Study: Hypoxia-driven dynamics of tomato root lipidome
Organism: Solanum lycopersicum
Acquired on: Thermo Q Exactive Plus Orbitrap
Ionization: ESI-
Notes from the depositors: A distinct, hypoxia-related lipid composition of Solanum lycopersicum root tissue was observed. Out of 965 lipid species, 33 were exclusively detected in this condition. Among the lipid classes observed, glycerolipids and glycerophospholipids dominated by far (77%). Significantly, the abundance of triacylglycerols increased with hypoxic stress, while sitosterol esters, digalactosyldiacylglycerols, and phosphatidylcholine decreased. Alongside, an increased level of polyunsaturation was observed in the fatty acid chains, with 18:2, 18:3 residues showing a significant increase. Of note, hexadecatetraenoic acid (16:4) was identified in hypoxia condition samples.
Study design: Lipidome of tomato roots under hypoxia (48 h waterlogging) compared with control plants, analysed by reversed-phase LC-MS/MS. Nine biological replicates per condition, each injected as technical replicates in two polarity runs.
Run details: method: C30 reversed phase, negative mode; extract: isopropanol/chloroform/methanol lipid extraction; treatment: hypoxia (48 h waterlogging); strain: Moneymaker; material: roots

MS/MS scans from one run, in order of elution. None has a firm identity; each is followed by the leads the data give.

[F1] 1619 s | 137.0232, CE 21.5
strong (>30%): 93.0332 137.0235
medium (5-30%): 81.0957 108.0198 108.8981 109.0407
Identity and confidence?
Reads as inorganic or metal-containing ion. A better scan would help confirm this.

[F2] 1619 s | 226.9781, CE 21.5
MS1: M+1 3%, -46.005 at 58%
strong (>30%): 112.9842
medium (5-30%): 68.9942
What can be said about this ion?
Reads as inorganic or metal-containing ion. A better scan would help confirm this.

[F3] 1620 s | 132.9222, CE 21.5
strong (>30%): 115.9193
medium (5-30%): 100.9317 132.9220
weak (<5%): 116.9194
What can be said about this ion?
Reads as inorganic or metal-containing ion. A better scan would help confirm this.

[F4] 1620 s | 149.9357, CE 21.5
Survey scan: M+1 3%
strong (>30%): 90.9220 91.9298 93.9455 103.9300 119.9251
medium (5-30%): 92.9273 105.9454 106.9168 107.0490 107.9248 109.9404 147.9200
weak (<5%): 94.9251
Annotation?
Reads as inorganic or metal-containing ion.

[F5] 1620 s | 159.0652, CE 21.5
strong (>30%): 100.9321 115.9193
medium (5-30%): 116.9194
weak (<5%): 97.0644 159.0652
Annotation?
Reads as inorganic or metal-containing ion. The spectrum may be mixed.

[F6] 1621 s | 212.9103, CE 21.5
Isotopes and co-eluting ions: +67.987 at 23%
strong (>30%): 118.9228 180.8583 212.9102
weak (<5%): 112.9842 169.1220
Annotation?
Reads as inorganic or metal-containing ion.

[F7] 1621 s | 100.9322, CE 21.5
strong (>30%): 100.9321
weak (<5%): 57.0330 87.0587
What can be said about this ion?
Reads as inorganic or metal-containing ion. A better scan would help confirm this.

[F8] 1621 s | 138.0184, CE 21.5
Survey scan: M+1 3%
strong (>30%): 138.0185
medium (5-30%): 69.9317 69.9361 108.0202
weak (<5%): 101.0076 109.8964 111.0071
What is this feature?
Reads as inorganic or metal-containing ion. A better scan would help confirm this.

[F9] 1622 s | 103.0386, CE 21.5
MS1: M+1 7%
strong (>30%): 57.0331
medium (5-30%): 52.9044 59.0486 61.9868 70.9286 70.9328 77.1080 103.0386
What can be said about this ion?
Losses from the precursor: CO2 to 59.0486, CH2O2 to 57.0331.

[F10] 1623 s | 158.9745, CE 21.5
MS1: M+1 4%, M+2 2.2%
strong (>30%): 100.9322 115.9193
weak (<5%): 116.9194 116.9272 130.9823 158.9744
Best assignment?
Reads as inorganic or metal-containing ion.

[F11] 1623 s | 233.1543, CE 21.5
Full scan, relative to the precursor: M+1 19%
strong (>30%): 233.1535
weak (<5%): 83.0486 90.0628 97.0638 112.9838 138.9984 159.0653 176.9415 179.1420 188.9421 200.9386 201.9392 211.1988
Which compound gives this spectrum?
Reads as inorganic or metal-containing ion. A better scan would help confirm this.

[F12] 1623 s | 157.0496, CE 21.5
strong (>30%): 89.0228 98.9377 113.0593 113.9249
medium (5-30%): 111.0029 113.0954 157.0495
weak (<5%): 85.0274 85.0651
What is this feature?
Reads as inorganic or metal-containing ion. A better scan would help confirm this. The spectrum may be mixed.

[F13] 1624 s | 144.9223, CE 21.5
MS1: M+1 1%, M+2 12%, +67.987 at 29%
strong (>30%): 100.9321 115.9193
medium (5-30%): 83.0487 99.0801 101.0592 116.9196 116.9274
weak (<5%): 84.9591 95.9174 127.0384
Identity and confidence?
Reads as inorganic or metal-containing ion.

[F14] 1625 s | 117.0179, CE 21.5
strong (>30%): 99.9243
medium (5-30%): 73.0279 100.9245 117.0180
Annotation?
Reads as inorganic or metal-containing ion. The spectrum may be mixed.

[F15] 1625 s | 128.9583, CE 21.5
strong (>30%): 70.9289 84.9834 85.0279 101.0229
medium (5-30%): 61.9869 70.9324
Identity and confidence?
Reads as inorganic or metal-containing ion. The spectrum may be mixed.

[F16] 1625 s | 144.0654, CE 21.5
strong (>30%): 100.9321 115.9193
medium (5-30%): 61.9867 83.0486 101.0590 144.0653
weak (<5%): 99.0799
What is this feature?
Reads as inorganic or metal-containing ion. The spectrum may be mixed.

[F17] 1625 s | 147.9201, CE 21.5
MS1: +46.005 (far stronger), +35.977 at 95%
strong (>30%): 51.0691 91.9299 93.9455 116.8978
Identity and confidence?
Reads as inorganic or metal-containing ion.

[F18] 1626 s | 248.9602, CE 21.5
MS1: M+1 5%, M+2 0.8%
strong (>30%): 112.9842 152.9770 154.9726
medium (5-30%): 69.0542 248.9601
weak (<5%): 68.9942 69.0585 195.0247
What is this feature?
Reads as inorganic or metal-containing ion.

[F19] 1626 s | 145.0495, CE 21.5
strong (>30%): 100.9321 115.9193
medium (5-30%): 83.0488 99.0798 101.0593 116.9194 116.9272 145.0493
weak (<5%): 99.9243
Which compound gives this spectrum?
Reads as inorganic or metal-containing ion. A better scan would help confirm this. The spectrum may be mixed.

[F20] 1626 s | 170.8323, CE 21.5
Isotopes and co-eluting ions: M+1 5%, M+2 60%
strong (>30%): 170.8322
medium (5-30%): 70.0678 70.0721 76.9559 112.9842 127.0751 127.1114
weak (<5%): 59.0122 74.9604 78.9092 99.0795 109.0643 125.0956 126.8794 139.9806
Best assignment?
Reads as inorganic or metal-containing ion. A better scan would help confirm this.

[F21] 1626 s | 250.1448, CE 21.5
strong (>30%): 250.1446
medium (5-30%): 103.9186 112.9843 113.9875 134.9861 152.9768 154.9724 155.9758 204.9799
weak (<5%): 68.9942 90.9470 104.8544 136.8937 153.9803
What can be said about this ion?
Reads as inorganic or metal-containing ion. The spectrum may be mixed.

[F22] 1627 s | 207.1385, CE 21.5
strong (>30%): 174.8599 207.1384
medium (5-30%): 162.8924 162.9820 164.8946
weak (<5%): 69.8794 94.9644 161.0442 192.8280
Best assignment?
Reads as inorganic or metal-containing ion. The spectrum may be mixed.
